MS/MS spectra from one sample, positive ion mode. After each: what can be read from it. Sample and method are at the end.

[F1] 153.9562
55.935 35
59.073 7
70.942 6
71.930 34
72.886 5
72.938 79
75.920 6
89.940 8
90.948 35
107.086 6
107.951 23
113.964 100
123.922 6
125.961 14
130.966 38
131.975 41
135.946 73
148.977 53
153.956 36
Likely inorganic or metal-containing ion. Confidence 0.80. It comes off at 0.2 min.

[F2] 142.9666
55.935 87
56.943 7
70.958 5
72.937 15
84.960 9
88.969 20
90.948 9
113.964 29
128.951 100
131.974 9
Likely inorganic or metal-containing ion. Confidence 0.80. It comes off at 0.3 min.

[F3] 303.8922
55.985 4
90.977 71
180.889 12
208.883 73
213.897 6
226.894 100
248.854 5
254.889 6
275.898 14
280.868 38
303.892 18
Likely inorganic or metal-containing ion. Confidence 0.80. It comes off at 0.3 min.

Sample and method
Organism: Pseudomonas psychrophila
Instrument: Q Exactive
Preparation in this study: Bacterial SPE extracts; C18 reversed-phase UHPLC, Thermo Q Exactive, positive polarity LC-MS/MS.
This injection: material: standard mix; run type: standard; method: C18 RP, positive, Q Exactive
Project: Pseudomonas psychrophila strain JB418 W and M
Keywords: bacteria, cheese culture
